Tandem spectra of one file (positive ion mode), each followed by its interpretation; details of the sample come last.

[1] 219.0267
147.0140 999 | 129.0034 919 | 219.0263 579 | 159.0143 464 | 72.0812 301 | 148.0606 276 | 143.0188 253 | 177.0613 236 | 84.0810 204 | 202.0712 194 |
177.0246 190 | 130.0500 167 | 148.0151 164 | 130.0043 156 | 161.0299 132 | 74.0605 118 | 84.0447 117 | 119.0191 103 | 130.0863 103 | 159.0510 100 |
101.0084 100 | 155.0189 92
Low-mass fragments fit 130.0500 C5H8NO3+, 84.0447 C4H6NO+, 74.0605 C3H8NO+. Retention 0.3 min.

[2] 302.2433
243.1704 999 C12H23N2O3+ (C3H9N lost) | 244.1737 145 | 302.2432 79 precursor | 243.1350 66 | 284.0740 49 | 184.0972 37 | 199.1440 32 | 198.9853 32 | 60.0813 30 | 122.9246 30 |
266.0634 30 | 182.0790 30 | 84.0810 29 | 211.1054 29 | 169.0964 27 | 143.0315 23
Best ion formula, uncertain: C15H32N3O3+. This scan alone may not settle the call. Retention 0.3 min.

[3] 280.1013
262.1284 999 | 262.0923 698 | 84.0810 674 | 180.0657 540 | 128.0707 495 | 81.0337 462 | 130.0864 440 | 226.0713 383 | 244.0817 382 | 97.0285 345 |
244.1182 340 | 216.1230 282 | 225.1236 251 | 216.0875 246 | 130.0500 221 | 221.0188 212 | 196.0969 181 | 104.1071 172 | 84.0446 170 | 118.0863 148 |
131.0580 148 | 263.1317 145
Low-mass fragments fit 130.0500 C5H8NO3+, 118.0863 C5H12NO2+, 104.1071 C5H14NO+, 84.0810 C5H10N+, 84.0446 C4H6NO+, 81.0337 C5H5O+. Retention 0.3 min.

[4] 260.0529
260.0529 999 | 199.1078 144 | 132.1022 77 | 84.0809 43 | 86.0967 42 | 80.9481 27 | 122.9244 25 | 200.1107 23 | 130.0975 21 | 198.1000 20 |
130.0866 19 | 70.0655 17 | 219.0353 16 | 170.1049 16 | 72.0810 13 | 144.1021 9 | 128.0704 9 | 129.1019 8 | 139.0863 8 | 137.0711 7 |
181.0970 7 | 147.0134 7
Best ion formula, uncertain: C6H15NO8P+. This spectrum alone may not be enough to confirm it. Retention 0.3 min.

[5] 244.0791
244.0793 999 precursor | 226.0689 134 C8H13NNaO5+ (H2O lost) | 112.0507 105 | 203.0528 55 C6H12NaO6+ (C2H3N lost) | 143.0314 16 C4H8NaO4+ (C4H7NO2 lost) | 124.0369 15 C4H7NNaO2+ (C4H8O4 lost) | 227.0722 14 | 70.0655 11 C4H8N+ (C4H7NaO6 lost) | 134.0324 11 | 154.0475 11 C5H9NNaO3+ (C3H6O3 lost) |
84.0810 8 C5H10N+ (C3H5NaO6 lost) | 100.0757 7 C5H10NO+ (C3H5NaO5 lost) | 183.1129 7 | 148.0371 6 | 113.0540 5
[M+Na]+ of C8H15NO6; a weak lead is N-acetylglucosamine, CC(=O)NC1C(O)OC(CO)C(O)C1O or something close to it. Class: Organooxygen compounds. Retention 0.3 min.
Ranked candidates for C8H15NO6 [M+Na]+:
N-acetylglucosamine, CC(=O)NC1C(O)OC(CO)C(O)C1O: 0.36
N-Acetyl-D-Mannosamine, CC(=O)NC(C=O)C(O)C(O)C(O)CO: 0.12
something else: 0.52

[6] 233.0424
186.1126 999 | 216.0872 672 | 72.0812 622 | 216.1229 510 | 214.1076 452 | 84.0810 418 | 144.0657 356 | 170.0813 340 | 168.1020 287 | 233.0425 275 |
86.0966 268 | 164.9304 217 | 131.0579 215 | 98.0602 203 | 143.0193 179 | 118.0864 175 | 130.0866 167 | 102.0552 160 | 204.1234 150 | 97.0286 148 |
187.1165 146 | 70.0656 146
Low-mass fragments fit 144.0657 C6H10NO3+, 102.0552 C4H8NO2+, 97.0286 C5H5O2+, 84.0810 C5H10N+, 72.0812 C4H10N+, 70.0656 C4H8N+. Retention 0.3 min.

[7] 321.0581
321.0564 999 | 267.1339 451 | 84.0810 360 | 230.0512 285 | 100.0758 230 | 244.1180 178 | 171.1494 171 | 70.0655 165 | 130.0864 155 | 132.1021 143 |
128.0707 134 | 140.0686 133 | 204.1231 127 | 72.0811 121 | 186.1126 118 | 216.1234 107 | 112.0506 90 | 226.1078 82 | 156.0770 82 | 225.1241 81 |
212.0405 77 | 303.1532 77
Low-mass fragments fit 84.0810 C5H10N+, 72.0811 C4H10N+, 70.0655 C4H8N+. Retention 0.3 min.

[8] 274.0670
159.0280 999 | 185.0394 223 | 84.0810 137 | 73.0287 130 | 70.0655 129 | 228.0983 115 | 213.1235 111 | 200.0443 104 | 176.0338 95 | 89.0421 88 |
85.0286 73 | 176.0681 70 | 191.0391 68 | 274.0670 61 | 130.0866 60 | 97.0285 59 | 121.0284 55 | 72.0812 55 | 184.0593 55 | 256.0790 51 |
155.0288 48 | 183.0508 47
Formula candidates: C9H12N3O7+ 0.20. Low-mass fragments fit 130.0866 C6H12NO2+, 85.0286 C4H5O2+, 84.0810 C5H10N+, 73.0287 C3H5O2+, 72.0812 C4H10N+, 70.0655 C4H8N+. Retention 0.3 min.

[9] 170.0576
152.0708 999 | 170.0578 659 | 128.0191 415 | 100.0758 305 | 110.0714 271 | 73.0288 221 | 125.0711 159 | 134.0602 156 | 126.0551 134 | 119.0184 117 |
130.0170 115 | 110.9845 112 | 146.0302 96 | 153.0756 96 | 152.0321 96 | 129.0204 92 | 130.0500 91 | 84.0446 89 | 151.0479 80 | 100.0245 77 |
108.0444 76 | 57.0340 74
Losses from the precursor: C3H9N to 110.9845. Low-mass fragments fit 84.0446 C4H6NO+, 73.0288 C3H5O2+, 57.0340 C3H5O+. Retention 0.3 min.

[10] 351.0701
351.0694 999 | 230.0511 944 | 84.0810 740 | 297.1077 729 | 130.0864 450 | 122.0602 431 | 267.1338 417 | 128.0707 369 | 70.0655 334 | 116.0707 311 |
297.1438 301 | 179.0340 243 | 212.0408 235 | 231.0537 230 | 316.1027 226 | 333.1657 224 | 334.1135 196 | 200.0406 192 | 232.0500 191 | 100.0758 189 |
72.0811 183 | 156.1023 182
Low-mass fragments fit 116.0707 C5H10NO2+, 84.0810 C5H10N+, 72.0811 C4H10N+, 70.0655 C4H8N+. Retention 0.3 min.

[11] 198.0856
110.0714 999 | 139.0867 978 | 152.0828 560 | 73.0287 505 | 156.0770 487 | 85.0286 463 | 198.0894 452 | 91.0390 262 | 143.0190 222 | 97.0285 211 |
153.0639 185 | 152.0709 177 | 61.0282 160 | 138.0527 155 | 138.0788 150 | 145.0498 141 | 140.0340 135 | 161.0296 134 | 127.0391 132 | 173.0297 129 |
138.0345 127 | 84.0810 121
Losses from the precursor: CH3NO to 153.0639. Low-mass fragments fit 152.0709 C8H10NO2+, 140.0340 C6H6NO3+, 91.0390 C3H7O3+, 85.0286 C4H5O2+, 84.0810 C5H10N+, 73.0287 C3H5O2+, 61.0282 C2H5O2+. Retention 0.3 min.

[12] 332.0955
314.0842 999 C11H17NNaO8+ (H2O lost) | 332.0953 905 precursor | 136.0619 494 | 84.0810 311 C5H10N+ | 112.0507 250 | 272.0739 168 C9H15NNaO7+ (C2H4O2 lost) | 296.0739 159 | 314.1336 135 | 315.0881 135 | 89.0420 127 |
130.0864 121 C6H12NO2+ | 70.0655 119 C4H8N+ | 226.0691 117 C8H13NNaO5+ (C3H6O4 lost) | 81.0337 106 C5H5O+ | 176.0323 102 | 143.0313 98 C4H8NaO4+ (C7H11NO5 lost) | 211.0574 85 C8H12NaO5+ (C3H7NO4 lost) | 128.0707 85 C6H10NO2+ | 73.0288 82 C3H5O2+ | 147.1131 76 |
149.0599 72 C9H9O2+ (C2H10NNaO7 lost) | 129.1023 70
Likely formula C11H19NO9 ([M+Na]+, ion C11H19NNaO9+). Retention 0.3 min.

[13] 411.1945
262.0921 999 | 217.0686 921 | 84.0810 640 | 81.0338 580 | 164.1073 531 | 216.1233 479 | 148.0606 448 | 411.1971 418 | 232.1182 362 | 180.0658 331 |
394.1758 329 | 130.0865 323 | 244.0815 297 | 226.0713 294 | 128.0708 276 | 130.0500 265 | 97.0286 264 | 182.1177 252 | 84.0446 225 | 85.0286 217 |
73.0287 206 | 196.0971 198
Low-mass fragments fit 130.0865 C6H12NO2+, 130.0500 C5H8NO3+, 128.0708 C6H10NO2+, 85.0286 C4H5O2+, 84.0810 C5H10N+, 84.0446 C4H6NO+, 81.0338 C5H5O+, 73.0287 C3H5O2+. Retention 0.3 min.

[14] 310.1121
274.0918 999 C11H16NO7+ (2 H2O lost) | 292.1024 993 C11H18NO8+ (H2O lost) | 121.0285 670 C7H5O2+ (C4H15NO7 lost) | 226.0712 632 C10H12NO5+ (CH8O4 lost) | 167.0341 532 C8H7O4+ (C3H13NO5 lost) | 130.0500 419 C5H8NO3+ (C6H12O6 lost) | 197.0447 385 C9H9O5+ (C2H11NO4 lost) | 148.0605 349 C5H10NO4+ (C6H10O5 lost) | 97.0285 288 C5H5O2+ | 208.0607 235 C10H10NO4+ (CH10O5 lost) |
179.0340 233 C9H7O4+ (C2H13NO5 lost) | 84.0446 227 C4H6NO+ | 60.0449 211 C2H6NO+ | 112.0394 199 C5H6NO2+ (C6H14O7 lost) | 84.0810 196 C5H10N+ | 151.0392 183 C8H7O3+ (C3H13NO6 lost) | 172.0605 177 C7H10NO4+ (C4H10O5 lost) | 160.0606 170 C6H10NO4+ (C5H10O5 lost) | 196.0606 167 C9H10NO4+ (C2H10O5 lost) | 154.0500 163 C7H8NO3+ (C4H12O6 lost) |
85.0286 162 C4H5O2+ | 126.0551 162 C6H8NO2+ (C5H12O7 lost)
Tentatively N-acetylneuraminate, CC(=O)NC1C(O)CC(O)(C(=O)O)OC1C(O)C(O)CO (C11H19NO9, [M+H]+). Class: Organooxygen compounds. Retention 0.3 min.
Ranked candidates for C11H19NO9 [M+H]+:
N-acetylneuraminate, CC(=O)NC1C(O)CC(O)(C(=O)O)OC1C(O)C(O)CO: 0.62
Aceneuramic acid, CC(=O)NC(C(O)CC(=O)C(=O)O)C(O)C(O)C(O)CO: 0.08
CC(=O)NC(C(O)C(O)CO)C1OC(O)(C(=O)O)CC1O: 0.04
CC(=O)NC1C(O)CC2(OC1C(O)C(O)CO)OC2(O)O: 0.03
something else: 0.23

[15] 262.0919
244.1183 999 | 216.1233 970 | 180.0657 921 C9H10NO3+ (CH6O4 lost) | 97.0285 823 C5H5O2+ (C5H11NO5 lost) | 72.0811 650 C4H10N+ (C6H6O7 lost) | 209.1286 629 | 262.0927 568 precursor | 226.0712 565 C10H12NO5+ (2 H2O lost) | 98.9842 555 | 81.0337 550 C5H5O+ (C5H11NO6 lost) |
84.0810 518 C5H10N+ (C5H6O7 lost) | 85.0286 498 C4H5O2+ (C6H11NO5 lost) | 118.0863 462 C5H12NO2+ (C5H4O5 lost) | 114.0914 458 C6H12NO+ (C4H4O6 lost) | 130.0864 436 C6H12NO2+ (C4H4O5 lost) | 216.0880 402 C9H14NO5+ (CH2O2 lost) | 244.0816 390 C10H14NO6+ (H2O lost) | 174.1126 387 C8H16NO3+ (C2O4 lost) | 84.0446 374 C4H6NO+ (C6H10O6 lost) | 198.1125 326 |
131.0580 308 | 130.0500 308 C5H8NO3+ (C5H8O4 lost)
The ion is C10H16NO7+. Retention 0.3 min.

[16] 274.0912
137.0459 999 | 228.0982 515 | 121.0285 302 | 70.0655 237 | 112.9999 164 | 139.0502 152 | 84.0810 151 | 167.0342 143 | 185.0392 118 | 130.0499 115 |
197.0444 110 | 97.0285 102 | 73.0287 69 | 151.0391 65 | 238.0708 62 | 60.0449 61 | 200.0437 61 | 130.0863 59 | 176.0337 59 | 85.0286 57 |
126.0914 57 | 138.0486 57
Best ion formula, uncertain: C11H16NO7+. This scan alone may not settle the call. Retention 0.3 min.

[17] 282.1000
246.0795 999 C10H16NO4S+ (2 H2O lost) | 264.0899 662 C10H18NO5S+ (H2O lost) | 133.0319 527 C5H9O2S+ (C5H11NO4 lost) | 200.0741 336 C9H14NO2S+ (CH6O4 lost) | 218.0849 300 C9H16NO3S+ (CH2O2 + H2O lost) | 104.0530 271 C4H10NS+ (C6H10O6 lost) | 81.0338 262 C5H5O+ | 182.0636 224 C9H12NOS+ (CH8O5 lost) | 88.0395 203 C3H6NO2+ (C7H14O4S lost) | 150.0586 193 C5H12NO2S+ (C5H8O4 lost) |
190.0712 192 C7H12NO5+ (C3H8OS lost) | 247.0827 131 | 131.0578 125 | 170.0813 110 C8H12NO3+ (C2H8O3S lost) | 154.0501 109 C7H8NO3+ (C3H12O3S lost) | 61.0111 106 C2H5S+ | 134.0602 98 C8H8NO+ (C2H12O5S lost) | 228.0693 92 C10H14NO3S+ (3 H2O lost) | 265.0930 89 | 144.1021 85 C7H14NO2+ (C3H6O4S lost) |
56.0500 83 C3H6N+ | 75.0266 70 C3H7S+
Likely formula C10H19NO6S ([M+H]+, ion C10H20NO6S+). Retention 0.4 min.
Ranked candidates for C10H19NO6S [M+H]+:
CSCCC(NCC(=O)C(O)C(O)CO)C(=O)O: 0.12
something else: 0.88

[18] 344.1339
326.1234 999 C15H20NO7+ (H2O lost) | 308.1124 611 C15H18NO6+ (2 H2O lost) | 280.1176 467 C14H18NO5+ (CH2O2 + H2O lost) | 165.0548 423 C9H9O3+ (C6H13NO5 lost) | 182.0814 368 C9H12NO3+ (C6H10O5 lost) | 136.0758 343 C8H10NO+ | 148.0758 317 C9H10NO+ (C6H12O7 lost) | 260.0916 200 C14H14NO4+ (CH8O4 lost) | 327.1262 192 | 194.0813 179 C10H12NO3+ (C5H10O5 lost) |
123.0441 143 C7H7O2+ | 97.0285 125 C5H5O2+ | 127.0390 119 C6H7O3+ | 309.1153 115 | 107.0492 115 C7H7O+ | 85.0286 97 C4H5O2+ | 147.0441 96 C9H7O2+ (C6H15NO6 lost) | 144.0657 88 C6H10NO3+ | 84.0810 84 C5H10N+ | 70.0655 81 C4H8N+ |
69.0339 79 C4H5O+ | 281.1210 75
Likely N-Fructosyl tyrosine, O=C(O)C(Cc1ccc(O)cc1)NCC1(O)OC(CO)C(O)C1O or a close isomer (C15H21NO8, [M+H]+). Class: Carboxylic acids and derivatives. Retention 0.4 min.
Ranked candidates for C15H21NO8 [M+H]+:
N-(1-deoxy-fructopyranos-1-yl)-tyrosine betaine, O=C(O)C(Cc1ccc(O)cc1)NCC1(O)OCC(O)C(O)C1O: 0.18
N-Fructosyl tyrosine, O=C(O)C(Cc1ccc(O)cc1)NCC1(O)OC(CO)C(O)C1O: 0.17
O=C(O)C(Cc1ccc(O)cc1)NCC(=O)C(O)C(O)C(O)CO: 0.03
something else: 0.62

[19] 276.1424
230.1389 999 C11H20NO4+ (CH2O2 lost) | 276.1438 809 precursor | 86.0966 745 C5H12N+ (C7H10O6 lost) | 258.1335 719 C12H20NO5+ (H2O lost) | 138.0551 665 C7H8NO2+ (C5H14O4 lost) | 132.1020 393 C6H14NO2+ (C6H8O4 lost) | 223.1445 297 | 212.1283 269 C11H18NO3+ (CH2O2 + H2O lost) | 84.0810 229 C5H10N+ (C7H12O6 lost) | 88.0395 223 C3H6NO2+ (C9H16O4 lost) |
144.1020 221 C7H14NO2+ (C5H8O4 lost) | 126.0551 213 C6H8NO2+ (C6H14O4 lost) | 97.0285 211 C5H5O2+ (C7H17NO4 lost) | 112.0506 197 | 128.1071 188 C7H14NO+ (C5H8O5 lost) | 127.0391 181 C6H7O3+ (C6H15NO3 lost) | 144.0657 178 C6H10NO3+ (C6H12O3 lost) | 210.1127 167 C11H16NO3+ (CH6O3 lost) | 98.0965 154 C6H12N+ (C6H10O6 lost) | 84.0446 153 C4H6NO+ (C8H16O5 lost) |
161.0685 142 | 259.1339 135
Best ion formula, uncertain: C12H22NO6+. Retention 0.4 min.

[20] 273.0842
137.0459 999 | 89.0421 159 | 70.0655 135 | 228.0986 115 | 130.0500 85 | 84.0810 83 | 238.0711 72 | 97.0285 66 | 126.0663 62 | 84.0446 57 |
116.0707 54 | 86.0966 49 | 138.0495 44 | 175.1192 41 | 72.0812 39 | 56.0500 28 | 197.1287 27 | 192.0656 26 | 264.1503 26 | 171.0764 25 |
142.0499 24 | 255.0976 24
The ion at 137.0459 would be the monomer if this is a proton-bound dimer. Low-mass fragments fit 130.0500 C5H8NO3+, 116.0707 C5H10NO2+, 84.0810 C5H10N+, 84.0446 C4H6NO+, 70.0655 C4H8N+. Retention 0.4 min.

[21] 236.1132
126.0550 999 C6H8NO2+ (C3H10O4 lost) | 138.0551 612 C7H8NO2+ (C2H10O4 lost) | 144.0656 546 C6H10NO3+ (C3H8O3 lost) | 186.0762 380 C8H12NO4+ (CH6O2 lost) | 84.0446 309 C4H6NO+ (C5H12O5 lost) | 204.0868 289 C8H14NO5+ (CH4O lost) | 60.0449 189 C2H6NO+ (C7H12O5 lost) | 168.0657 165 C8H10NO3+ (CH8O3 lost) | 98.0601 127 C5H8NO+ (C4H10O5 lost) | 96.0444 126 C5H6NO+ (C4H12O5 lost) |
146.0601 121 C9H8NO+ (H10O5 lost) | 190.1439 101 | 127.0585 76 | 97.0285 61 C5H5O2+ (C4H13NO4 lost) | 139.0586 56 | 108.0445 56 C6H6NO+ (C3H12O5 lost) | 127.0391 43 C6H7O3+ (C3H11NO3 lost) | 84.0809 38 | 145.0692 37 | 187.0796 36 |
116.0707 35 | 86.0965 30
Likely Methyl 2-acetamido-2-deoxy-glucopyranoside, COC1OC(CO)C(O)C(O)C1NC(C)=O or a close isomer (C9H17NO6, [M+H]+). Class: Organooxygen compounds. Retention 0.4 min.
Ranked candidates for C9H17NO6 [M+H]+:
Methyl 2-acetamido-2-deoxy-glucopyranoside, COC1OC(CO)C(O)C(O)C1NC(C)=O: 0.29
COC1OC(CO)C(O)C(NC(C)=O)C1O: 0.04
COC1OC(C(O)CO)C(O)C1NC(C)=O: 0.03
something else: 0.64

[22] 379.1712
325.1393 999 C15H21N2O6+ (3 H2O lost) | 150.0916 516 C9H12NO+ | 152.0570 372 | 86.0966 277 C5H12N+ | 186.1126 265 C9H16NO3+ (C6H11NO6 lost) | 132.1021 231 C6H14NO2+ | 326.1429 190 | 72.0811 173 C4H10N+ | 164.1073 165 C10H14NO+ | 84.0810 157 C5H10N+ |
116.0708 155 C5H10NO2+ | 343.1502 151 C15H23N2O7+ (2 H2O lost) | 200.1282 144 C10H18NO3+ (C5H9NO6 lost) | 361.1614 102 C15H25N2O8+ (H2O lost) | 70.0655 82 C4H8N+ | 96.0444 80 C5H6NO+ | 81.0338 79 C5H5O+ | 84.0447 74 C4H6NO+ | 226.0712 74 | 97.0287 72 C5H5O2+ |
126.0662 70 | 168.1020 70 C9H14NO2+
Likely formula C15H26N2O9 ([M+H]+, ion C15H27N2O9+). Retention 0.4 min.
Ranked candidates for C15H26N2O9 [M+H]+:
CC(C)C(NCC1(O)OCC(O)C1O)C(=O)NC(CCC(=O)O)C(=O)O (in silico): 0.17
something else: 0.83

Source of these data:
Sample origin: Mus musculus
Mass spectrometer: Q Exactive
Sample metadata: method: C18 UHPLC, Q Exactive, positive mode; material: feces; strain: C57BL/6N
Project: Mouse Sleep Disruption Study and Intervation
Tags: Sleep Disruption
